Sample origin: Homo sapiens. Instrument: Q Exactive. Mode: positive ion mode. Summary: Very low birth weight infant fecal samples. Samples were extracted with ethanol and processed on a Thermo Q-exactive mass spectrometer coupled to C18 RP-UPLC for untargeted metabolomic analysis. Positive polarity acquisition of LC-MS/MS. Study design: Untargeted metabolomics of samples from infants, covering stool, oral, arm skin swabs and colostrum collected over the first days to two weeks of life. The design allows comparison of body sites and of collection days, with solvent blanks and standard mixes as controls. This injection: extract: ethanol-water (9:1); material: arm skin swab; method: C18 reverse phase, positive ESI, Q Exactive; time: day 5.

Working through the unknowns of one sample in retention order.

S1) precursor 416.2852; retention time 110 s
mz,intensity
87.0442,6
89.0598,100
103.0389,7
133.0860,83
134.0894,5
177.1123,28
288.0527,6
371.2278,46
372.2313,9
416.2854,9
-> Likely formula C18H38O9 ([M+NH4]+, ion C18H42NO9+). Likely class: Organooxygen compounds.
Peaks:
87.0442 = C4H7O2+
89.0598 = C4H9O2+
103.0389 = C4H7O3+
133.0860 = C6H13O3+
177.1123 = C8H17O4+
371.2278 = C16H35O9+ (C2H7N lost)
416.2854 = C18H42NO9+ precursor
Chance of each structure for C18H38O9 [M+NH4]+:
3,6,9,12,15,18,21,24-octaoxahexacosan-1-ol, CCOCCOCCOCCOCCOCCOCCOCCOCCO, p=0.41
not listed, p=0.59

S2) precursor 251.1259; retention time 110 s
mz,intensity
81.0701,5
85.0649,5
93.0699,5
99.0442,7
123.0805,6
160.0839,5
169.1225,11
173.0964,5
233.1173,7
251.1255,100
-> Likely formula C12H20O4 ([M+Na]+, ion C12H20NaO4+). This scan alone may not settle the call.
Peaks:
81.0701 = C6H9+ (C6H11NaO4 lost)
85.0649 = C5H9O+ (C7H11NaO3 lost)
93.0699 = C7H9+ (C5H11NaO4 lost)
99.0442 = C5H7O2+ (C7H13NaO2 lost)
169.1225 = C10H17O2+ (C2H3NaO2 lost)
173.0964 = C12H13O+ (H7NaO3 lost)
251.1255 = C12H20NaO4+ precursor

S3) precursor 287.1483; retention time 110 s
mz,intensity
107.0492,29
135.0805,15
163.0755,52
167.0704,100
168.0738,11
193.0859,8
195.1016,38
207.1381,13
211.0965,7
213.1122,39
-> Likely formula C14H22O6 ([M+H]+, ion C14H23O6+).
Peaks:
107.0492 = C7H7O+ (C7H16O5 lost)
135.0805 = C9H11O+ (C5H12O5 lost)
167.0704 = C9H11O3+ (C5H12O3 lost)
193.0859 = C11H13O3+ (C3H10O3 lost)
195.1016 = C11H15O3+ (C3H8O3 lost)
207.1381 = C13H19O2+ (CH4O4 lost)
211.0965 = C11H15O4+ (C3H8O2 lost)
213.1122 = C11H17O4+ (C3H6O2 lost)
Chance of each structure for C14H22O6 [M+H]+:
COc1cc(CCCO)cc(OC)c1OC(CO)CO, p=0.14
not listed, p=0.86

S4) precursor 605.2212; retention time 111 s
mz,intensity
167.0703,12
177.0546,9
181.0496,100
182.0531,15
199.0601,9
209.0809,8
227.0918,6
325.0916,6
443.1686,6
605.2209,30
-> Tentatively Lyoniresinol 9'-glucoside, COc1cc(C2c3c(cc(OC)c(O)c3OC)CC(CO)C2COC2OC(CO)C(O)C(O)C2O)cc(OC)c1O or a related isomer (C28H38O13, [M+Na]+). This scan alone may not settle the call.
Peaks:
167.0703 = C9H11O3+
177.0546 = C10H9O3+
181.0496 = C9H9O4+
199.0601 = C9H11O5+
209.0809 = C11H13O4+
227.0918 = C11H15O5+
325.0916 = C15H17O8+
443.1686 = C22H28NaO8+ (C6H10O5 lost)
605.2209 = C28H38NaO13+ precursor
Chance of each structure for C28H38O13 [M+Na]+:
Lyoniresinol 9'-glucoside, COc1cc(C2c3c(cc(OC)c(O)c3OC)CC(CO)C2COC2OC(CO)C(O)C(O)C2O)cc(OC)c1O, p=0.20
COc1cc(CC2COC(c3cc(OC)c(O)c(OC)c3)C2COC2OC(CO)C(O)C(O)C2O)cc(OC)c1O, p=0.08
Lyoniresinol 9-glucoside, COc1cc(C2c3c(cc(OC)c(O)c3OC)CC(COC3OC(CO)C(O)C(O)C3O)C2CO)cc(OC)c1O, p=0.03
not listed, p=0.69

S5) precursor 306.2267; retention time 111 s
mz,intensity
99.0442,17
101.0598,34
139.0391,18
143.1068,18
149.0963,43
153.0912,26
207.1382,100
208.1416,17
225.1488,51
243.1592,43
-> Likely formula C15H28O5 ([M+NH4]+, ion C15H32NO5+). This scan alone may not settle the call.
Peaks:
99.0442 = C5H7O2+
101.0598 = C5H9O2+
139.0391 = C7H7O3+ (C8H25NO2 lost)
143.1068 = C8H15O2+ (C7H17NO3 lost)
149.0963 = C10H13O+ (C5H19NO4 lost)
153.0912 = C9H13O2+ (C6H19NO3 lost)
207.1382 = C13H19O2+ (C2H13NO3 lost)
225.1488 = C13H21O3+ (C2H11NO2 lost)
243.1592 = C13H23O4+ (C2H9NO lost)

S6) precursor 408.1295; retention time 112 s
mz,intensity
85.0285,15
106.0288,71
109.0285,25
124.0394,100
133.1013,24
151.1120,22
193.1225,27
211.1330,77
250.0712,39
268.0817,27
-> Likely formula C19H21NO9 ([M+H]+, ion C19H22NO9+). Likely class: Organooxygen compounds.
Peaks:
85.0285 = C4H5O2+
106.0288 = C6H4NO+
109.0285 = C6H5O2+
124.0394 = C6H6NO2+
133.1013 = C10H13+
151.1120 = C10H15O+
193.1225 = C12H17O2+
250.0712 = C12H12NO5+ (C7H10O4 lost)
268.0817 = C12H14NO6+ (C7H8O3 lost)

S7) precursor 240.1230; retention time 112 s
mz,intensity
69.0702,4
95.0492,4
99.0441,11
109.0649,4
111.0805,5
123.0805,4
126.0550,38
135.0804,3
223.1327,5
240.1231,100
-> Likely formula C12H17NO4 ([M+H]+, ion C12H18NO4+).
Peaks:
69.0702 = C5H9+ (C7H9NO4 lost)
95.0492 = C6H7O+ (C6H11NO3 lost)
99.0441 = C5H7O2+ (C7H11NO2 lost)
109.0649 = C7H9O+ (C5H9NO3 lost)
111.0805 = C7H11O+ (C5H7NO3 lost)
126.0550 = C6H8NO2+ (C6H10O2 lost)
135.0804 = C9H11O+ (C3H7NO3 lost)
240.1231 = C12H18NO4+ precursor

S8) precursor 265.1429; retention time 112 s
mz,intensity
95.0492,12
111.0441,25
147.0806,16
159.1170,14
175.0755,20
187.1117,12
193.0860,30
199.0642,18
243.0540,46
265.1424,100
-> Ion formula C15H21O4+; adduct and structure open. This scan alone may not settle the call.
Peaks:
95.0492 = C6H7O+ (C9H14O3 lost)
111.0441 = C6H7O2+ (C9H14O2 lost)
147.0806 = C10H11O+ (C5H10O3 lost)
159.1170 = C12H15+ (C3H6O4 lost)
175.0755 = C11H11O2+ (C4H10O2 lost)
187.1117 = C13H15O+ (C2H6O3 lost)
193.0860 = C11H13O3+ (C4H8O lost)
265.1424 = C15H21O4+ precursor

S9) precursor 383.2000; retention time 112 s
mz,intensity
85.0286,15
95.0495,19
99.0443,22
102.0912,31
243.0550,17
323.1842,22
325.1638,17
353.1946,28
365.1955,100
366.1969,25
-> Fragments with one fitting formula: 99.0443 C5H7O2+, 95.0495 C6H7O+, 85.0286 C4H5O2+. Formula: undetermined. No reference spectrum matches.

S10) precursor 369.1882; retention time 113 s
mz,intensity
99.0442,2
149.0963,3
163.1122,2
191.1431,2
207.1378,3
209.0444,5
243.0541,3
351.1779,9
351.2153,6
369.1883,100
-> Best ion formula, uncertain: C17H30NaO7+. The call may need more than this one scan.
Peaks:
99.0442 = C5H7O2+
149.0963 = C10H13O+
163.1122 = C11H15O+
191.1431 = C13H19O+ (C4H11NaO6 lost)
207.1378 = C13H19O2+ (C4H11NaO5 lost)
351.1779 = C17H28NaO6+ (H2O lost)
369.1883 = C17H30NaO7+ precursor

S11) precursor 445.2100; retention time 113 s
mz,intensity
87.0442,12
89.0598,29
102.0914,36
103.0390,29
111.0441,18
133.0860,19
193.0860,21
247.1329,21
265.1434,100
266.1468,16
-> Tentatively dihydrophaseic acid 4-O-glucoside, CC(C=CC1(O)C2(C)COC1(C)CC(OC1OC(CO)C(O)C(O)C1O)C2)=CC(=O)O or a related isomer (C21H32O10, [M+H]+).
Peaks:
87.0442 = C4H7O2+
89.0598 = C4H9O2+
103.0390 = C4H7O3+
111.0441 = C6H7O2+
133.0860 = C6H13O3+
193.0860 = C11H13O3+
247.1329 = C15H19O3+ (C6H14O7 lost)
265.1434 = C15H21O4+ (C6H12O6 lost)
Chance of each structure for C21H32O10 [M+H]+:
dihydrophaseic acid 4-O-glucoside, CC(C=CC1(O)C2(C)COC1(C)CC(OC1OC(CO)C(O)C(O)C1O)C2)=CC(=O)O, p=0.27
not listed, p=0.73

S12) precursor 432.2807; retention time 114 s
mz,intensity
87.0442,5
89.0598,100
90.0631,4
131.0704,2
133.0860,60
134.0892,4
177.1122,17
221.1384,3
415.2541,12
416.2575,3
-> [M+NH4]+ of C18H38O10, probably Nonaethylene glycol, OCCOCCOCCOCCOCCOCCOCCOCCOCCO. Likely class: Organooxygen compounds.
Peaks:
87.0442 = C4H7O2+
89.0598 = C4H9O2+ (piece *CCOCCO)
133.0860 = C6H13O3+ (piece *CCOCCOCCO)
177.1122 = C8H17O4+ (piece *CCOCCOCCOCCO)
415.2541 = C18H39O10+ (NH3 lost)
Chance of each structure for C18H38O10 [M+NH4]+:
Nonaethylene glycol, OCCOCCOCCOCCOCCOCCOCCOCCOCCO, p=0.88
not listed, p=0.12

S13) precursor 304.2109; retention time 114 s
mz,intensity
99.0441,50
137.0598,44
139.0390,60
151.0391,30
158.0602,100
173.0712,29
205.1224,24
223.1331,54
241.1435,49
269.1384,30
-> Fragments with one fitting formula: 99.0441 C5H7O2+. Formula: undetermined. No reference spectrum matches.

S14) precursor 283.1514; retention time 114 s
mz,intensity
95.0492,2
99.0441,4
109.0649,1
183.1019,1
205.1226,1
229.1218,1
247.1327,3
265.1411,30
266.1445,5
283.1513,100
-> Likely formula C13H24O5 ([M+Na]+, ion C13H24NaO5+).
Peaks:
95.0492 = C6H7O+ (C7H17NaO4 lost)
99.0441 = C5H7O2+ (C8H17NaO3 lost)
265.1411 = C13H22NaO4+ (H2O lost)
283.1513 = C13H24NaO5+ precursor

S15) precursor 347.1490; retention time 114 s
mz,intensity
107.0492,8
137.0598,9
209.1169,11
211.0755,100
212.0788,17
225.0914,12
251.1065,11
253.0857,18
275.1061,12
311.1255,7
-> Tentatively Oc1ccc2cc1-c1cc(ccc1O)CC(O)C(O)CC(O)C(O)C2 or a related isomer (C19H22O6, [M+H]+).
Peaks:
107.0492 = C7H7O+
137.0598 = C8H9O2+
209.1169 = C12H17O3+ (C7H6O3 lost)
211.0755 = C14H11O2+ (C5H12O4 lost)
225.0914 = C15H13O2+ (C4H10O4 lost)
251.1065 = C17H15O2+ (C2H8O4 lost)
253.0857 = C16H13O3+ (C3H10O3 lost)
275.1061 = C19H15O2+ (H8O4 lost)
Chance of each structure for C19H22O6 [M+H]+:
Oc1ccc2cc1-c1cc(ccc1O)CC(O)C(O)CC(O)C(O)C2, p=0.35
Oc1ccc2cc1-c1cc(ccc1O)CC(O)C(O)C(O)CC(O)C2, p=0.10
not listed, p=0.55

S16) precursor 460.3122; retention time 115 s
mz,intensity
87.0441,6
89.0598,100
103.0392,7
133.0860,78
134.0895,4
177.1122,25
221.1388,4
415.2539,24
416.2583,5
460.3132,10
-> [M+NH4]+ of C20H42O10; best candidate, uncertain: PEG-10EO, CCOCCOCCOCCOCCOCCOCCOCCOCCOCCO. Likely class: Organooxygen compounds.
Peaks:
87.0441 = C4H7O2+
89.0598 = C4H9O2+
103.0392 = C4H7O3+
133.0860 = C6H13O3+
177.1122 = C8H17O4+
221.1388 = C10H21O5+
415.2539 = C18H39O10+ (C2H7N lost)
460.3132 = C20H46NO10+ precursor
Chance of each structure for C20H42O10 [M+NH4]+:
PEG-10EO, CCOCCOCCOCCOCCOCCOCCOCCOCCOCCO, p=0.55
not listed, p=0.45

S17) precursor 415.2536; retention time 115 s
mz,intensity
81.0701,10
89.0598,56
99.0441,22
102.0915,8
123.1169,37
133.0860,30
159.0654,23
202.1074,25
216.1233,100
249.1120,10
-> Ion formula C18H39O10+; adduct and structure open. Likely class: Organooxygen compounds.
Peaks:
81.0701 = C6H9+
89.0598 = C4H9O2+
99.0441 = C5H7O2+
123.1169 = C9H15+
133.0860 = C6H13O3+
159.0654 = C7H11O4+

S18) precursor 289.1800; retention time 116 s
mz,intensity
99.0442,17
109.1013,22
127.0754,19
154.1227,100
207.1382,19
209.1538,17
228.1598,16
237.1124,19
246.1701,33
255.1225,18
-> Best ion formula, uncertain: C18H25O3+. The call may need more than this one scan. Some main peaks are unassigned, so the spectrum may be mixed.

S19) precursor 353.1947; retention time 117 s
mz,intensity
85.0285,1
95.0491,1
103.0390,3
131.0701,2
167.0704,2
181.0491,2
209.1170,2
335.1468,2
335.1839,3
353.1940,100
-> Best ion formula, uncertain: C17H30NaO6+. This scan alone may not settle the call.
Peaks:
85.0285 = C4H5O2+
95.0491 = C6H7O+
103.0390 = C4H7O3+
131.0701 = C6H11O3+
167.0704 = C9H11O3+ (C8H19NaO3 lost)
181.0491 = C9H9O4+ (C8H21NaO2 lost)
209.1170 = C12H17O3+ (C5H13NaO3 lost)
335.1839 = C17H28NaO5+ (H2O lost)
353.1940 = C17H30NaO6+ precursor

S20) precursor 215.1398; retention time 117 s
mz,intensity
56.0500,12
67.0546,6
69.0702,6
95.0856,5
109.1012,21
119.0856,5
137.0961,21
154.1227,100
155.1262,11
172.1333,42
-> [M+H]+ of C10H18N2O3, probably Dethiobiotin, CC1NC(=O)NC1CCCCCC(=O)O.
Peaks:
56.0500 = C3H6N+ (C7H13NO3 lost)
67.0546 = C5H7+ (C5H12N2O3 lost)
69.0702 = C5H9+ (C5H10N2O3 lost)
95.0856 = C7H11+ (C3H8N2O3 lost)
109.1012 = C8H13+ (C2H6N2O3 lost)
119.0856 = C9H11+ (CH8N2O3 lost)
137.0961 = C9H13O+ (CH6N2O2 lost)
154.1227 = C9H16NO+ (CH3NO2 lost)
172.1333 = C9H18NO2+ (HNCO lost)
Chance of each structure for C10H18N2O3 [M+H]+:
Dethiobiotin, CC1NC(=O)NC1CCCCCC(=O)O, p=0.78
not listed, p=0.22

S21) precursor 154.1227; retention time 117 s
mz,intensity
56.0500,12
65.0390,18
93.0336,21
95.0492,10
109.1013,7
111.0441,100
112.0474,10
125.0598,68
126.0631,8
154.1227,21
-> Ion formula C9H16NO+; adduct and structure open. Some main peaks are unassigned, so the spectrum may be mixed.

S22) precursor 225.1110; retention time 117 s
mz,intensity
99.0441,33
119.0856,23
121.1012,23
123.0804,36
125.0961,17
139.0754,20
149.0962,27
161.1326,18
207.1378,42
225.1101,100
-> Fragments with one fitting formula: 149.0962 C10H13O+, 125.0961 C8H13O+, 121.1012 C9H13+, 119.0856 C9H11+, 99.0441 C5H7O2+. Formula: undetermined. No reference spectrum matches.

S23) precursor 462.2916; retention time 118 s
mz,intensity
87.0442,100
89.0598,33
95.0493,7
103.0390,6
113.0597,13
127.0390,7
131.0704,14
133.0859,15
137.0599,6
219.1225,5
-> Likely formula C19H40O11 ([M+NH4]+, ion C19H44NO11+). Likely class: Organooxygen compounds.
Peaks:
87.0442 = C4H7O2+
89.0598 = C4H9O2+
95.0493 = C6H7O+
103.0390 = C4H7O3+
113.0597 = C6H9O2+
127.0390 = C6H7O3+
131.0704 = C6H11O3+
133.0859 = C6H13O3+
137.0599 = C8H9O2+
219.1225 = C10H19O5+
Chance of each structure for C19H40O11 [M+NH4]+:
COC(O)COCCOCCOCCOCCOCCOCCOCCOCCO, p=0.18
OCCOCCOCCOCCOCCOCCOCCOCCOCCOCO, p=0.05
not listed, p=0.77

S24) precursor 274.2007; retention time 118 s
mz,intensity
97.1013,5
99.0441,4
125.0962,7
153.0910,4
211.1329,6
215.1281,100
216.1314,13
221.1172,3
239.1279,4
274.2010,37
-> Likely formula C14H28NO4 ([M]+, ion C14H28NO4+).
Peaks:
97.1013 = C7H13+ (C7H15NO4 lost)
125.0962 = C8H13O+ (C6H15NO3 lost)
211.1329 = C12H19O3+ (C2H9NO lost)
215.1281 = C11H19O4+ (C3H9N lost)
274.2010 = C14H28NO4+ precursor
Chance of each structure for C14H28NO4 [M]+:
2-(8-carboxyoctanoyloxy)ethyl-trimethylazanium, C[N+](C)(C)CCOC(=O)CCCCCCCC(=O)O (in silico), p=0.11
not listed, p=0.89

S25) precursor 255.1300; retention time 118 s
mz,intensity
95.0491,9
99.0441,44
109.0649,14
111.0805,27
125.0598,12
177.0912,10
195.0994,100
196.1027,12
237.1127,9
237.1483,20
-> Fragments with one fitting formula: 111.0805 C7H11O+, 99.0441 C5H7O2+. Formula: undetermined. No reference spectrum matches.

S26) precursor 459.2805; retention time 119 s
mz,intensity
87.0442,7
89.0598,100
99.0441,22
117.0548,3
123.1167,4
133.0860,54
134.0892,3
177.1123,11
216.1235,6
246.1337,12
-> [M+H]+ of C20H42O11, probably decaethylene glycol, OCCOCCOCCOCCOCCOCCOCCOCCOCCOCCO. Likely class: Organooxygen compounds.
Peaks:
87.0442 = C4H7O2+
89.0598 = C4H9O2+ (piece *CCOCCO)
99.0441 = C5H7O2+
123.1167 = C9H15+
133.0860 = C6H13O3+ (piece *CCOCCOCCO)
177.1123 = C8H17O4+ (piece *CCOCCOCCOCCO)
Chance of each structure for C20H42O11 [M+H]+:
decaethylene glycol, OCCOCCOCCOCCOCCOCCOCCOCCOCCOCCO, p=0.75
not listed, p=0.25

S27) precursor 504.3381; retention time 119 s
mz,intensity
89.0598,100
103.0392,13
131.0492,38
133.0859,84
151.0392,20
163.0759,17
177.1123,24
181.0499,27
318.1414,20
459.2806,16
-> Likely formula C22H46O11 ([M+NH4]+, ion C22H50NO11+). Likely class: Organooxygen compounds.
Peaks:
89.0598 = C4H9O2+
103.0392 = C4H7O3+
131.0492 = C9H7O+
133.0859 = C6H13O3+
151.0392 = C8H7O3+
163.0759 = C10H11O2+
177.1123 = C8H17O4+
181.0499 = C9H9O4+
459.2806 = C20H43O11+ (C2H7N lost)
Chance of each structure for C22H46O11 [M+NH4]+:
CCOCCOCCOCCOCCOCCOCCOCCOCCOCCOCCO, p=0.09
OCCOCCOCCOCCOCCCCOCCOCCOCCOCCOCCO, p=0.06
not listed, p=0.85

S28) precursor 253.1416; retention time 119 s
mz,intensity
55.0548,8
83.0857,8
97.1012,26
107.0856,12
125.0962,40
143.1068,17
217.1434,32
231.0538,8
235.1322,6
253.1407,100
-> Mass differences fit H2O to 235.1322. Fragments with one fitting formula: 143.1068 C8H15O2+, 125.0962 C8H13O+, 107.0856 C8H11+, 97.1012 C7H13+, 83.0857 C6H11+, 55.0548 C4H7+. Candidate ion formulas, none certain: C12H22NaO4+ (score 0.10, explains 80%). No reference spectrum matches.

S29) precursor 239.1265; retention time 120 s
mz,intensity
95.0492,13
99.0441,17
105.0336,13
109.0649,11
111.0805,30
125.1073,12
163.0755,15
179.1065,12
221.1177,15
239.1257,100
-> Mass differences fit C2H4O2 to 179.1065. Fragments with one fitting formula: 111.0805 C7H11O+, 109.0649 C7H9O+, 99.0441 C5H7O2+, 95.0492 C6H7O+. Formula: undetermined. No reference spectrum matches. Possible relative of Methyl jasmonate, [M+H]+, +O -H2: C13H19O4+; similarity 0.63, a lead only.

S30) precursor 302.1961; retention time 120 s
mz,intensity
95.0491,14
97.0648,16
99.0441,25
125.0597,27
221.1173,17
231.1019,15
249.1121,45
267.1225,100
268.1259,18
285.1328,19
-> Likely formula C15H24O5 ([M+NH4]+, ion C15H28NO5+).
Peaks:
95.0491 = C6H7O+
97.0648 = C6H9O+
99.0441 = C5H7O2+
125.0597 = C7H9O2+ (C8H19NO3 lost)
221.1173 = C13H17O3+ (C2H11NO2 lost)

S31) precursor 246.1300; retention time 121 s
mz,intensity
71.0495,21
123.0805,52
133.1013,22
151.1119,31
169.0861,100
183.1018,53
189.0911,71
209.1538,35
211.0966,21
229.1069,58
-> Fragments with one fitting formula: 133.1013 C10H13+. Formula: undetermined. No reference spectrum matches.

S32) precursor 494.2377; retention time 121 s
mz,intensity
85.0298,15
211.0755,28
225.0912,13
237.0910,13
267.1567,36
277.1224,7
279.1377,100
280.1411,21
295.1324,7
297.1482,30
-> Likely formula C25H32O9 ([M+NH4]+, ion C25H36NO9+).

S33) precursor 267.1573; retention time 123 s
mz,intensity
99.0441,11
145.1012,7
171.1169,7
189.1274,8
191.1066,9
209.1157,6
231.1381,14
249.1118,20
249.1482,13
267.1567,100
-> Best ion formula, uncertain: C13H24NaO4+. This scan alone may not settle the call.
Peaks:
99.0441 = C5H7O2+ (C8H17NaO2 lost)
145.1012 = C11H13+ (C2H11NaO4 lost)
171.1169 = C13H15+ (H9NaO4 lost)
189.1274 = C13H17O+ (H7NaO3 lost)
209.1157 = C10H18NaO3+ (C3H6O lost)
267.1567 = C13H24NaO4+ precursor

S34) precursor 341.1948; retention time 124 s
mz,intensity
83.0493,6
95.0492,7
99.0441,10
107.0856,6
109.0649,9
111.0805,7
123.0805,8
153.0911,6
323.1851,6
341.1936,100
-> Mass differences fit H2O to 323.1851. Candidate ion formulas, none certain: C18H29O6+ (score 0.86, explains 100%). Under C18H29O6+: assigned ions: 323.1851 C18H27O5+, 153.0911 C9H13O2+, 111.0805 C7H11O+, 109.0649 C7H9O+, 107.0856 C8H11+, 99.0441 C5H7O2+, 95.0492 C6H7O+, 83.0493 C5H7O+. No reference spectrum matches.
